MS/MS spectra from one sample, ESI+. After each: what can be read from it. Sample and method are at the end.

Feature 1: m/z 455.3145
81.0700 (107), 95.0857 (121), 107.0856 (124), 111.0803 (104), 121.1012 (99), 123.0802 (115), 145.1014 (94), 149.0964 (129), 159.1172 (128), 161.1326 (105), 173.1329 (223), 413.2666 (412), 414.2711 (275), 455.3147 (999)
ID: Ion formula probably C29H43O4+. It comes off at 329 s.
Peaks:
m/z 81.0700 C6H9+
m/z 95.0857 C7H11+
m/z 107.0856 C8H11+
m/z 111.0803 C7H11O+
m/z 121.1012 C9H13+
m/z 123.0802 C8H11O+
m/z 145.1014 C11H13+
m/z 149.0964 C10H13O+
m/z 159.1172 C12H15+
m/z 161.1326 C12H17+
m/z 173.1329 C13H17+
m/z 455.3147 C29H43O4+ (precursor)

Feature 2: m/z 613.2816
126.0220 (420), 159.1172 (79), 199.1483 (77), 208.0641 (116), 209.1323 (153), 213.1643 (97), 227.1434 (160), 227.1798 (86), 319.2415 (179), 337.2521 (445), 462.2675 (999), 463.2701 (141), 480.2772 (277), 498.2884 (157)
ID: Ion formula C26H49N2O10S2+; adduct and structure open. Likely class: Steroids and steroid derivatives. It comes off at 329 s.
Peaks:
m/z 126.0220 C2H8NO3S+
m/z 159.1172 C12H15+
m/z 199.1483 C15H19+
m/z 208.0641 C7H14NO4S+
m/z 213.1643 C16H21+
m/z 227.1434 C16H19O+
m/z 227.1798 C17H23+

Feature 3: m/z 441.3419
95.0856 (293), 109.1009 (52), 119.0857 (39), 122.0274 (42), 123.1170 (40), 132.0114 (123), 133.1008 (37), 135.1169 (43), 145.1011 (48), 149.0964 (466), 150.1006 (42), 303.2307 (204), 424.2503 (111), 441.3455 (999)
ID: Fragments with one fitting formula: 149.0964 C10H13O+, 145.1011 C11H13+, 135.1169 C10H15+, 133.1008 C10H13+, 123.1170 C9H15+, 119.0857 C9H11+, 109.1009 C8H13+, 95.0856 C7H11+. It comes off at 330 s.

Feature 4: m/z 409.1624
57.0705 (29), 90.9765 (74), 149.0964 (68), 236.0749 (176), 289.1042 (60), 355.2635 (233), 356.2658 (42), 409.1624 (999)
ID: Ion formula probably C22H26NaO6+. It comes off at 331 s.

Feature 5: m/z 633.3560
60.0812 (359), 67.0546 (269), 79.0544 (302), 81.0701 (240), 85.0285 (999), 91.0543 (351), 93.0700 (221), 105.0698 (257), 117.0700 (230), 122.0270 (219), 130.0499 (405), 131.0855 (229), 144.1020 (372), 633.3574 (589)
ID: Fragments with one fitting formula: 144.1020 C7H14NO2+, 131.0855 C10H11+, 130.0499 C5H8NO3+, 117.0700 C9H9+, 105.0698 C8H9+, 93.0700 C7H9+, 91.0543 C7H7+, 85.0285 C4H5O2+, 81.0701 C6H9+, 79.0544 C6H7+, 67.0546 C5H7+, 60.0812 C3H10N+. Commonly read as 91.0543 (benzyl or tropylium), 85.0285 (the acylcarnitine marker), though other structures fit. Ranked ion formulas (unconfirmed): C34H53N2O7S+ (100% of fragment height). It comes off at 332 s.

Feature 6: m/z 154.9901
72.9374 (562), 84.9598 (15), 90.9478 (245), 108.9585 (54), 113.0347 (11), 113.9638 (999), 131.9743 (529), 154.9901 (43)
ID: Reads as inorganic or metal-containing ion. It comes off at 334 s.

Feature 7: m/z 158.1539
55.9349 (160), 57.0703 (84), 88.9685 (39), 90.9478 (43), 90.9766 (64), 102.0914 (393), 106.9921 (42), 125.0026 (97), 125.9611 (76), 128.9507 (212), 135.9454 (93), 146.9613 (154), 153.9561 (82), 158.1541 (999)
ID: Likely formula C9H19NO ([M+H]+, ion C9H20NO+). It comes off at 335 s.

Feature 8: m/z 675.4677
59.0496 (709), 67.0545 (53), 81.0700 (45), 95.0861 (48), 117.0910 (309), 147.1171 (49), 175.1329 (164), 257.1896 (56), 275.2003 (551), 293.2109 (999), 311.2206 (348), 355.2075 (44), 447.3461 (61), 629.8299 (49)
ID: Ranked ion formulas (unconfirmed): C36H67O11+ (86% of fragment height). If right, neutral C36H66O11, [M+H]+. If C36H67O11+: fragment formulas: 355.2075 C26H27O+, 311.2206 C18H31O4+, 293.2109 C18H29O3+, 275.2003 C18H27O2+, 257.1896 C18H25O+, 175.1329 C9H19O3+, 147.1171 C11H15+, 117.0910 C6H13O2+, 95.0861 C7H11+, 81.0700 C6H9+, 67.0545 C5H7+, 59.0496 C3H7O+. It comes off at 335 s.

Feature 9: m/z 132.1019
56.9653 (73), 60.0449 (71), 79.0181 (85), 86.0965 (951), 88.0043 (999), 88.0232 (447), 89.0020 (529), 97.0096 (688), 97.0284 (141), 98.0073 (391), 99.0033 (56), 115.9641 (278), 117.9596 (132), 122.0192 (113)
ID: Ion formula C6H14NO2+; adduct and structure open. Much of the strong signal is not assigned to this ion. It comes off at 337 s.

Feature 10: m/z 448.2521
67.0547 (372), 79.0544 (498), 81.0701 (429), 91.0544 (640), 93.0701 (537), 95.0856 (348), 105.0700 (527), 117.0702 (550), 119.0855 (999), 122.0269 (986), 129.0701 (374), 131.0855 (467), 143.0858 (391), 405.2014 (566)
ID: Ion formula probably C25H38NO4S+. It comes off at 338 s.
Peaks:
m/z 67.0547 C5H7+
m/z 79.0544 C6H7+
m/z 81.0701 C6H9+
m/z 91.0544 C7H7+
m/z 93.0701 C7H9+
m/z 95.0856 C7H11+
m/z 105.0700 C8H9+
m/z 117.0702 C9H9+
m/z 119.0855 C9H11+
m/z 122.0269 C3H8NO2S+
m/z 129.0701 C10H9+
m/z 131.0855 C10H11+
m/z 143.0858 C11H11+

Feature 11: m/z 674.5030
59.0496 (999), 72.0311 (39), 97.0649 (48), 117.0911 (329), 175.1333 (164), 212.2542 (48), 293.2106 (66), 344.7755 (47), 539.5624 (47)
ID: Likely PPG (11), CC(O)COC(C)COC(C)COC(C)COC(C)COC(C)COC(C)COC(C)COC(C)COC(C)COC(C)CO (C33H68O12, [M+NH4]+). It comes off at 338 s.
Peaks:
m/z 59.0496 C3H7O+
m/z 97.0649 C6H9O+
m/z 117.0911 C6H13O2+
m/z 175.1333 C9H19O3+
m/z 293.2106 C18H29O3+
Candidates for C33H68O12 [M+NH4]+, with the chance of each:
PPG (11), CC(O)COC(C)COC(C)COC(C)COC(C)COC(C)COC(C)COC(C)COC(C)COC(C)COC(C)CO 0.80
other 0.20

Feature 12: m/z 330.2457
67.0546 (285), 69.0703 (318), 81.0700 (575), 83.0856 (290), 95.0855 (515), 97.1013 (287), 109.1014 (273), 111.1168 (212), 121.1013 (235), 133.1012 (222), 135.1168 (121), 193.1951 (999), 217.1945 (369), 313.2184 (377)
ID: Neutral losses: NH3 to 313.2184. Ranked ion formulas (unconfirmed): C18H36NO2S+ (97% of fragment height). If C18H36NO2S+: peaks explained: 313.2184 C18H33O2S+, 217.1945 C16H25+, 193.1951 C14H25+, 135.1168 C10H15+, 133.1012 C10H13+, 121.1013 C9H13+, 111.1168 C8H15+, 109.1014 C8H13+, 97.1013 C7H13+, 95.0855 C7H11+, 83.0856 C6H11+, 81.0700 C6H9+, 69.0703 C5H9+, 67.0546 C5H7+. It comes off at 340 s.

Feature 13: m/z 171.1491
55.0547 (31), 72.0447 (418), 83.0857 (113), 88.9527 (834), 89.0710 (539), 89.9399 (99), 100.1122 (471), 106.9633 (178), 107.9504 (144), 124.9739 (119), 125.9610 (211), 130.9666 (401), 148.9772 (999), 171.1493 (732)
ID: Likely formula C9H18N2O ([M+H]+, ion C9H19N2O+). Much of the strong signal is not assigned to this ion. It comes off at 341 s.

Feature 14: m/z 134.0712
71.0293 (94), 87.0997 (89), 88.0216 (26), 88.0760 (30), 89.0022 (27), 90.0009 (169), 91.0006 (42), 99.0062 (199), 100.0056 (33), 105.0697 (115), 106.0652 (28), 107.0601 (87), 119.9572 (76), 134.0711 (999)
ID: Ion formula C7H8N3+; adduct and structure open. A better scan would help confirm this. It comes off at 341 s.

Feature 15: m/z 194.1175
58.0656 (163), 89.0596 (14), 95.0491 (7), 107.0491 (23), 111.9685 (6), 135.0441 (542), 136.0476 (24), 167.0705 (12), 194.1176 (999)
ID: [M]+ of C11H16NO2; best candidate, uncertain: (4-carboxyphenyl)methyl-trimethylazanium, C[N+](C)(C)Cc1ccc(C(=O)O)cc1. It comes off at 342 s.
Peaks:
m/z 58.0656 C3H8N+
m/z 107.0491 C7H7O+ (C4H9NO lost)
m/z 135.0441 C8H7O2+ (C3H9N lost)
m/z 194.1176 C11H16NO2+ (precursor)
Candidates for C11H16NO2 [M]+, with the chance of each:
(4-carboxyphenyl)methyl-trimethylazanium, C[N+](C)(C)Cc1ccc(C(=O)O)cc1 0.58
(3-carboxyphenyl)methyl-trimethylazanium, C[N+](C)(C)Cc1cccc(C(=O)O)c1 0.06
other 0.36

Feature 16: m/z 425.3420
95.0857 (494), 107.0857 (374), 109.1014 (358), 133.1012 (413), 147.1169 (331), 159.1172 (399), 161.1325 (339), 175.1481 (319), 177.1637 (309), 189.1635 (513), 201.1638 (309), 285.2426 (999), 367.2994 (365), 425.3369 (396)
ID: Ion formula probably C29H45O2+. It comes off at 343 s.
Peaks:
m/z 95.0857 C7H11+
m/z 107.0857 C8H11+
m/z 109.1014 C8H13+
m/z 133.1012 C10H13+
m/z 147.1169 C11H15+
m/z 159.1172 C12H15+
m/z 161.1325 C12H17+
m/z 175.1481 C13H19+
m/z 177.1637 C13H21+
m/z 189.1635 C14H21+
m/z 201.1638 C15H21+
m/z 367.2994 C26H39O+ (C3H6O lost)
m/z 425.3369 C29H45O2+ (precursor)
Candidates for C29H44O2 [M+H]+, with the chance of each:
CC(=O)OC1CCC2(C)C(=CCC3C2CCC2(C)C(=C(C)CCC=C(C)C)CCC32)C1 0.07
CC(O)C1(C)CCC2C3CC=C4CC(OCC5C=CC=CC5)CCC4(C)C3CCC21C 0.05
other 0.88

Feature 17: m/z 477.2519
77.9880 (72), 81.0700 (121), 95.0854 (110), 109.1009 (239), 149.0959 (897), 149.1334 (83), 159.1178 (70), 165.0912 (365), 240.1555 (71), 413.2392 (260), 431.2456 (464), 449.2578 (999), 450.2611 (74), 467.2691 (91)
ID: Neutral losses: CO to 449.2578, CH2O2 to 431.2456. Fragments with one fitting formula: 109.1009 C8H13+, 95.0854 C7H11+, 81.0700 C6H9+. It comes off at 344 s.

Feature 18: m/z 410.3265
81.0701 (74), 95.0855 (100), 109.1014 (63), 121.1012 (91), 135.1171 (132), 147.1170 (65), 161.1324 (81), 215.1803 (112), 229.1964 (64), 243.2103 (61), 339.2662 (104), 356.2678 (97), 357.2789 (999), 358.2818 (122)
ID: [M+NH4]+ of C24H40O4; probably ChenoDeoxyCholic acid, CC(CCC(=O)O)C1CCC2C3C(O)CC4CC(O)CCC4(C)C3CCC12C or a near isomer. It comes off at 344 s.
Peaks:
m/z 81.0701 C6H9+
m/z 95.0855 C7H11+
m/z 109.1014 C8H13+
m/z 121.1012 C9H13+
m/z 135.1171 C10H15+
m/z 147.1170 C11H15+
m/z 161.1324 C12H17+
m/z 215.1803 C16H23+
m/z 357.2789 C24H37O2+ (2 H2O + NH3 lost)
Candidates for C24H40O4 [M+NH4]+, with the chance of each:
Deoxycholic acid, CC(CCC(=O)O)C1CCC2C3CCC4CC(O)CCC4(C)C3CC(O)C12C 0.20
Hyodeoxycholic acid, CC(CCC(=O)O)C1CCC2C3CC(O)C4CC(O)CCC4(C)C3CCC12C 0.15
ChenoDeoxyCholic acid, CC(CCC(=O)O)C1CCC2C3C(O)CC4CC(O)CCC4(C)C3CCC12C 0.11
CC(CCC(=O)O)C1CCC2C3CCC4CC(O)CCC4(C)C3C(O)CC12C 0.07
1beta,3alpha-Dihydroxy-5beta-cholan-24-oic Acid, CC(CCC(=O)O)C1CCC2C3CCC4CC(O)CC(O)C4(C)C3CCC12C 0.04
other 0.43

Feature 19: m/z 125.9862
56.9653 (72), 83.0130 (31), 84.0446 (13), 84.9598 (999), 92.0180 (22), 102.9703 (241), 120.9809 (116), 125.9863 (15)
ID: Likely calcium adduct ion: CaC3H4NO2+. It comes off at 347 s.

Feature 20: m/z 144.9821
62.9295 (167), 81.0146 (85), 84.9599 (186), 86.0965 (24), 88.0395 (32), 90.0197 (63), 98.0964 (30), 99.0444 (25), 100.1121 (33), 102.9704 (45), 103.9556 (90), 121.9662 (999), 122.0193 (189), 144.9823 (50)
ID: Reads as inorganic or metal-containing ion. A better scan would help confirm this. It comes off at 348 s.

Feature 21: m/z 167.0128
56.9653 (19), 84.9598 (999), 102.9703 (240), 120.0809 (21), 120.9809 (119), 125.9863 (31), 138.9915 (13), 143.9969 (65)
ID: Reads as inorganic or metal-containing ion. It comes off at 348 s.

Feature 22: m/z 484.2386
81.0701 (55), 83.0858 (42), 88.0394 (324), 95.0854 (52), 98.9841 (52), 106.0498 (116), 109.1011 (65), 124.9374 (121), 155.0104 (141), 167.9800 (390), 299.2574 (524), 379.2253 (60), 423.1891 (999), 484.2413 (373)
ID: Fragments with one fitting formula: 109.1011 C8H13+, 106.0498 C3H8NO3+, 95.0854 C7H11+, 88.0394 C3H6NO2+, 81.0701 C6H9+. It comes off at 349 s.

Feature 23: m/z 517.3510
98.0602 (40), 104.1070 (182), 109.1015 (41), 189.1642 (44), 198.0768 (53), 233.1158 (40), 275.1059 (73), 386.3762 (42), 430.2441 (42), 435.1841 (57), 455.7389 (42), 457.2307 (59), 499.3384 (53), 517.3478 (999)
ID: Fragments with one fitting formula: 109.1015 C8H13+, 104.1070 C5H14NO+, 98.0602 C5H8NO+. Commonly read as 104.1070 (choline), though other structures fit. It comes off at 350 s.

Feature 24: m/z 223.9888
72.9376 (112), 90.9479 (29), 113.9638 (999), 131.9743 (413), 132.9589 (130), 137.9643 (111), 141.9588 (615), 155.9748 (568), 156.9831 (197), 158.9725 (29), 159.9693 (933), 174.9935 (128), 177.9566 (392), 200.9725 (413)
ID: Reads as inorganic or metal-containing ion. It comes off at 350 s.

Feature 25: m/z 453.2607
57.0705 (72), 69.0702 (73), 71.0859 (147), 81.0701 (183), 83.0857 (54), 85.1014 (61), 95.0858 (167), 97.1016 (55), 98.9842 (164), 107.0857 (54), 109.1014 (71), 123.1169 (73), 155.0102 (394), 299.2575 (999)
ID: Ion formula probably C21H42O8P+. Likely class: Glycerophospholipids. It comes off at 351 s.
Peaks:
m/z 57.0705 C4H9+
m/z 69.0702 C5H9+
m/z 71.0859 C5H11+
m/z 81.0701 C6H9+
m/z 83.0857 C6H11+
m/z 85.1014 C6H13+
m/z 95.0858 C7H11+
m/z 97.1016 C7H13+
m/z 98.9842 H4O4P+
m/z 107.0857 C8H11+
m/z 109.1014 C8H13+
m/z 123.1169 C9H15+
m/z 155.0102 C3H8O5P+
m/z 299.2575 C18H35O3+

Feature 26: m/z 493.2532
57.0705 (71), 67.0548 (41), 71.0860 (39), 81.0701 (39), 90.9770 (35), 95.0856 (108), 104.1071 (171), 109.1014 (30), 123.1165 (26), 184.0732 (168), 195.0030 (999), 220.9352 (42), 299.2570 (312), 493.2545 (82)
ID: Probably LPG 15:0, C21H43O9P, as [M+Na]+. It comes off at 351 s.
Peaks:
m/z 57.0705 C4H9+
m/z 67.0548 C5H7+
m/z 95.0856 C7H11+
m/z 184.0732 C9H12O4+•
m/z 195.0030 C3H9NaO6P+
m/z 299.2570 C18H35O3+
m/z 493.2545 C21H43NaO9P+ (precursor)

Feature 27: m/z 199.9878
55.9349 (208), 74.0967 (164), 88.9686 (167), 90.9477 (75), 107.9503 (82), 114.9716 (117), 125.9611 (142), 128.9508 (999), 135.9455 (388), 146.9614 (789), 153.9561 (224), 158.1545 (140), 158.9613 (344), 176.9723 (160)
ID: Reads as inorganic or metal-containing ion. It comes off at 355 s.

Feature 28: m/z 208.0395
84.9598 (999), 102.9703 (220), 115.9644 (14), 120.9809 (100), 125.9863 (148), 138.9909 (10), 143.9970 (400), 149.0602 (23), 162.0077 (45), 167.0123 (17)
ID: Likely calcium adduct ion: CaC7H10N3O2+. It comes off at 355 s.

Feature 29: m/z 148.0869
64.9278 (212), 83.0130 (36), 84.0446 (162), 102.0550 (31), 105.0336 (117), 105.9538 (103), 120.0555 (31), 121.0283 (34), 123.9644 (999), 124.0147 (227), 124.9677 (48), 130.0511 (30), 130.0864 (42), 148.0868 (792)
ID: Ion formula probably C8H10N3+. A better scan would help confirm this. Much of the strong signal is not assigned to this ion. It comes off at 356 s.
